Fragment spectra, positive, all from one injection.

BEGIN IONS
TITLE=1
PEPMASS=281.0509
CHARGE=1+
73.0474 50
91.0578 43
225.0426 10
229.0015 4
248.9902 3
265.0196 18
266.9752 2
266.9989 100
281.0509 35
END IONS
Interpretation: Reads as siloxane background ion. (p = 0.95). Observed at 14.9 min.

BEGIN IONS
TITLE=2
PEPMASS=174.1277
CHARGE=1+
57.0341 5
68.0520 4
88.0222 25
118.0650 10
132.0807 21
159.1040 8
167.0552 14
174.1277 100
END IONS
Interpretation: Tentatively 2,2,4-Trimethyl-1,2-dihydroquinoline, CC1=CC(C)(C)Nc2ccccc21 (C12H15N, [M+H]+). Observed at 14.9 min.

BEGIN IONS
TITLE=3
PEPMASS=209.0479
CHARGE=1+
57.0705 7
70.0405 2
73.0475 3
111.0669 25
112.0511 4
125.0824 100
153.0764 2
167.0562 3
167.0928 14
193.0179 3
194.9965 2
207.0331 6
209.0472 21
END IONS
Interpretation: By mass alone: 111.0669 C4H7N4+, 57.0705 C4H9+. No confident formula. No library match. Observed at 14.9 min.

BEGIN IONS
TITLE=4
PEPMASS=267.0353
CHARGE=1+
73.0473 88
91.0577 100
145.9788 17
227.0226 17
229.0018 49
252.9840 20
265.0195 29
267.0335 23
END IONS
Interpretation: Probably not a sample metabolite as such: iron adduct ion, FeC8H19O4S+. This scan alone may not settle the call. (p = 0.83). Observed at 14.9 min.

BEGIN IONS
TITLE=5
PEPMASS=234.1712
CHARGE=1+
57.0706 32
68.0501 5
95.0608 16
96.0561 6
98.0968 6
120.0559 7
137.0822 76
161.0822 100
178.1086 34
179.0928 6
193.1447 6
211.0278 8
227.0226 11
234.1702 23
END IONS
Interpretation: Likely formula C12H19N5 ([M+H]+, ion C12H20N5+). (p = 0.75). Observed at 14.9 min.
Fragment ions: m/z 57.0706 C4H9+; m/z 68.0501 C4H6N+; m/z 95.0608 C5H7N2+; m/z 96.0561 C4H6N3+; m/z 98.0968 C6H12N+; m/z 120.0559 C6H6N3+; m/z 137.0822 C6H9N4+ (C6H11N lost); m/z 161.0822 C8H9N4+ (C4H11N lost); m/z 178.1086 C8H12N5+ (C4H8 lost); m/z 193.1447 C10H17N4+ (C2H3N lost); m/z 234.1702 C12H20N5+ precursor

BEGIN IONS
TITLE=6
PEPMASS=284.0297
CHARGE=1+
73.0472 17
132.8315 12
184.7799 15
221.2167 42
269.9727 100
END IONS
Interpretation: Reads as inorganic or metal-containing ion. (p = 0.65). Observed at 14.8 min.

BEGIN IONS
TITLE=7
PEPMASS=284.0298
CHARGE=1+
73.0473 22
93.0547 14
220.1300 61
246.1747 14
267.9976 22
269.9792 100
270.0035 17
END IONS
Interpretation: Probably not a sample metabolite as such: magnesium adduct ion, MgC11H13O5Cl+. (p = 0.52). Observed at 14.9 min.

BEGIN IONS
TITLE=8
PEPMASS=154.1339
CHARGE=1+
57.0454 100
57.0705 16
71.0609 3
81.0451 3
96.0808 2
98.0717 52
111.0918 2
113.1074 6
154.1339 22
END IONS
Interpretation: Likely formula C8H15N3 ([M+H]+, ion C8H16N3+). (p = 0.89). Observed at 14.9 min.
Fragment ions: m/z 57.0454 C2H5N2+ (C6H11N lost); m/z 57.0705 C4H9+ (C4H7N3 lost); m/z 98.0717 C4H8N3+ (C4H8 lost); m/z 113.1074 C6H13N2+ (C2H3N lost); m/z 154.1339 C8H16N3+ precursor

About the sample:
Source given for the study: environmental samples
Instrument: Q Exactive
Preparation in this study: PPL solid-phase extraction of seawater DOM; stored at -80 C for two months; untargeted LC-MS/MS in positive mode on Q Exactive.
Sample: material: seawater dissolved organic matter (PPL extract); method: LC-MS/MS positive mode, Q Exactive; setting: CTD cast seawater
Dataset: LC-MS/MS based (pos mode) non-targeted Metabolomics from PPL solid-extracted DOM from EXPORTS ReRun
Keywords: dom, EXPORTS, Marine Metabolomics
